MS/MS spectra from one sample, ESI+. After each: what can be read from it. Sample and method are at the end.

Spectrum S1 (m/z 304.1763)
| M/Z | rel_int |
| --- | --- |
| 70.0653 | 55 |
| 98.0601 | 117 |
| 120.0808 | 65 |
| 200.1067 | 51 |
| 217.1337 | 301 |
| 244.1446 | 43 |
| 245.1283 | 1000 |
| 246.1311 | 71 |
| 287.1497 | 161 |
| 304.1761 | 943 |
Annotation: [M+H]+ of C15H21N5O2; probably N=C(N)NCCCC1NC(=O)C(Cc2ccccc2)NC1=O or a near isomer. Class: Carboxylic acids and derivatives. Eluted at 0.7 min.
Candidates for C15H21N5O2 [M+H]+, with the chance of each: N=C(N)NCCCC1NC(=O)C(Cc2ccccc2)NC1=O, p=0.76 | something else, p=0.24

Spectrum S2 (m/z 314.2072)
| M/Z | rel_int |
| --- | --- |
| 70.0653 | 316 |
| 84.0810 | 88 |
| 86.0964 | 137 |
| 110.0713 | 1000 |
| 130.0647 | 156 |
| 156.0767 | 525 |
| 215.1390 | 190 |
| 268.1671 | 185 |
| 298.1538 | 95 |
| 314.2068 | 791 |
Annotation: C15H28N3O4+; most likely C15H27N3O4 as [M+H]+. No structure assigned. A better scan would help confirm this. Eluted at 0.7 min.

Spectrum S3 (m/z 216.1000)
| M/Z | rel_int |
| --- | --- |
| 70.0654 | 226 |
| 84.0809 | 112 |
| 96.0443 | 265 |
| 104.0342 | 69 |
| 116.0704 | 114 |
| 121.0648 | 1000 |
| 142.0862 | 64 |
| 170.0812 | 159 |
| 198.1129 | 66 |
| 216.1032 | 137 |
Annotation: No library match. No confident formula. Low-mass fragments fit 142.0862 C7H12NO2+, 121.0648 C8H9O+, 116.0704 C5H10NO2+, 96.0443 C5H6NO+, 84.0809 C5H10N+, 70.0654 C4H8N+. Eluted at 0.7 min.

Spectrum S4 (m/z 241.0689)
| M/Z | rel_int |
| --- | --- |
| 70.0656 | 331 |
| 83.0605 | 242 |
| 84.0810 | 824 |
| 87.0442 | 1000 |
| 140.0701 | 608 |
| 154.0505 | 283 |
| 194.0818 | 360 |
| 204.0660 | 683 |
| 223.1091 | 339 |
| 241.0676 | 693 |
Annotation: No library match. No confident formula. Low-mass fragments fit 87.0442 C4H7O2+, 83.0605 C4H7N2+, 70.0656 C4H8N+. Eluted at 0.7 min.

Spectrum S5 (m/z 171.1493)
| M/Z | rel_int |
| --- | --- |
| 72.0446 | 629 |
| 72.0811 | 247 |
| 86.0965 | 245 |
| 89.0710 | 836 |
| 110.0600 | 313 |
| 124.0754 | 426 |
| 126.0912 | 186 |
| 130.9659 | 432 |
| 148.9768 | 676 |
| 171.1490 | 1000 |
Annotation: [M+H]+ of C9H18N2O; best candidate, uncertain: 3-Cyclohexyl-1,1-dimethylurea, CN(C)C(=O)NC1CCCCC1. Eluted at 0.7 min.
Candidates for C9H18N2O [M+H]+, with the chance of each: 3-Cyclohexyl-1,1-dimethylurea, CN(C)C(=O)NC1CCCCC1, p=0.54 | something else, p=0.46

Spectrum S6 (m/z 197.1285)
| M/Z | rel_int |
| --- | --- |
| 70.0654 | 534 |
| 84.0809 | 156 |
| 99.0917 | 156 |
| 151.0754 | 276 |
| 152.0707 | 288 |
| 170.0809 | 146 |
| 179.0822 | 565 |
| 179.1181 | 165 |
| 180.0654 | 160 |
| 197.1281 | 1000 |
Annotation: Ion formula probably C10H17N2O2+. Eluted at 0.7 min.

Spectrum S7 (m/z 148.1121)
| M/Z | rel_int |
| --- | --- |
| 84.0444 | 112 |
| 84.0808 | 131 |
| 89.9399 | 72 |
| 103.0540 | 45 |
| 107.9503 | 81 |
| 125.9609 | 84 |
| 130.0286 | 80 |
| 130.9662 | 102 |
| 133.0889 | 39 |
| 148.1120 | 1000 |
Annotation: The ion is C10H14N+. May be an in-source fragment. Eluted at 0.6 min.

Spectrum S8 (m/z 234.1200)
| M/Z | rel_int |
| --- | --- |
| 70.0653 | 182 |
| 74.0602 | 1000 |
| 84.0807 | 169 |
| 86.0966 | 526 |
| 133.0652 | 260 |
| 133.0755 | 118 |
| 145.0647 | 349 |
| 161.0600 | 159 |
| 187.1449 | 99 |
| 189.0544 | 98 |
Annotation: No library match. No confident formula. Low-mass fragments fit 86.0966 C5H12N+, 84.0807 C5H10N+, 74.0602 C3H8NO+, 70.0653 C4H8N+. Eluted at 0.7 min.

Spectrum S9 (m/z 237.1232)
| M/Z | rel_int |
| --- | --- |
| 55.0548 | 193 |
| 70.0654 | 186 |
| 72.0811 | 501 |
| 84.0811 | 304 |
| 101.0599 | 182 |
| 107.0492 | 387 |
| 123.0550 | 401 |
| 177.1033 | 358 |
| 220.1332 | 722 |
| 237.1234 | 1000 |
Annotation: C12H17N2O3+; most likely C12H16N2O3 as [M+H]+. No structure assigned. A better scan would help confirm this. Eluted at 0.7 min.

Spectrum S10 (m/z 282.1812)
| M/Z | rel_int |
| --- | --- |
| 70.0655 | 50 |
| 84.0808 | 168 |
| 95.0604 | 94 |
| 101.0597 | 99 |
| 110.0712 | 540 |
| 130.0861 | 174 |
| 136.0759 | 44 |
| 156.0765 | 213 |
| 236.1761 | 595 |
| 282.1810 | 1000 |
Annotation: [M+H]+ of C14H23N3O3; probably 3-(1H-imidazol-5-yl)-2-(octanoylamino)propanoic acid, CCCCCCCC(=O)NC(Cc1cnc[nH]1)C(=O)O or a near isomer. Class: Carboxylic acids and derivatives. Eluted at 0.7 min.
Candidates for C14H23N3O3 [M+H]+, with the chance of each: 3-(1H-imidazol-5-yl)-2-(octanoylamino)propanoic acid, CCCCCCCC(=O)NC(Cc1cnc[nH]1)C(=O)O, p=0.21 | something else, p=0.79

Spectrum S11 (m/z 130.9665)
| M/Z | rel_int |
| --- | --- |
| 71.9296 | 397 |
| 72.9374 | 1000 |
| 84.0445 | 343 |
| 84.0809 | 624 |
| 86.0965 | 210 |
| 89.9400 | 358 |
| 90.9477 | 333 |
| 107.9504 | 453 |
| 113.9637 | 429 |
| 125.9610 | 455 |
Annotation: Reads as inorganic or metal-containing ion. Eluted at 0.7 min.

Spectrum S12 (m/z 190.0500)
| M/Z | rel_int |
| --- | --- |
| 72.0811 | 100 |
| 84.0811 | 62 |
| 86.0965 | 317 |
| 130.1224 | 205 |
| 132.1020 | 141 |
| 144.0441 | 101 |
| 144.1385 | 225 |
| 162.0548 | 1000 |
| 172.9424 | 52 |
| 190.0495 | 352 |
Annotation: [M+H]+ of C10H7NO3; best candidate, uncertain: Kynurenic acid, O=C(O)c1cc(=O)c2ccccc2[nH]1. Class: Quinolines and derivatives. Eluted at 0.7 min.
Candidates for C10H7NO3 [M+H]+, with the chance of each: Kynurenic acid, O=C(O)c1cc(=O)c2ccccc2[nH]1, p=0.64 | 8-hydroxy-2-quinolinecarboxylic acid, O=C(O)c1ccc2cccc(O)c2n1, p=0.05 | 3-Hydroxyquinoline-2-carboxylic acid, O=C(O)c1nc2ccccc2cc1O, p=0.03 | something else, p=0.28

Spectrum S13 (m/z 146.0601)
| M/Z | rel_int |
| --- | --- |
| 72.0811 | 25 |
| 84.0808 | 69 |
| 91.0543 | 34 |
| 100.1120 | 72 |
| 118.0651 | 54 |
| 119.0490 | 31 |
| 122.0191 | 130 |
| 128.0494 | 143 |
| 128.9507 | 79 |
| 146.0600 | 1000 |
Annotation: The ion is C9H8NO+. Eluted at 0.7 min.

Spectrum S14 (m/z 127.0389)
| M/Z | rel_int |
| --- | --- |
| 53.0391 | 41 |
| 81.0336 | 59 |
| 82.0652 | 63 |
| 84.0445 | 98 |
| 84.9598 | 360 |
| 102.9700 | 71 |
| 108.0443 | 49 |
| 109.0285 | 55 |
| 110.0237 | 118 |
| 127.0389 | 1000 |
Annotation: The ion is C6H7O3+. Eluted at 0.7 min.

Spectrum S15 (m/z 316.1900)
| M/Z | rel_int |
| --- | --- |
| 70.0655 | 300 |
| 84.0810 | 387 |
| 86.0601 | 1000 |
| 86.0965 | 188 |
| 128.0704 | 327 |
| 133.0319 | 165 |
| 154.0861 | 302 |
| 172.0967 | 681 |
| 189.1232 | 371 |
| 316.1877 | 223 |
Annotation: Ion formula probably C19H26NO3+. This spectrum alone may not be enough to confirm it. Eluted at 0.7 min.
Candidates for C19H25NO3 [M+H]+, with the chance of each: O=C(C=CC=CCCCCc1ccc(O)c(O)c1)N1CCCC1 (in silico), p=0.13 | something else, p=0.87

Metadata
Organism: Mus musculus
Mass spectrometer: Q Exactive
Latitude and longitude as deposited: 42.06 N, 87.67 W
Sleep: ad libitum
Treatment: BBS (control)
Strain: C57BL/6N
Method: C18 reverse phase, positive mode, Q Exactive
Extract: methanol-water (1:1)
Material: stool
Time: pre sleep deprivation
Title: ONR Primary - Stool
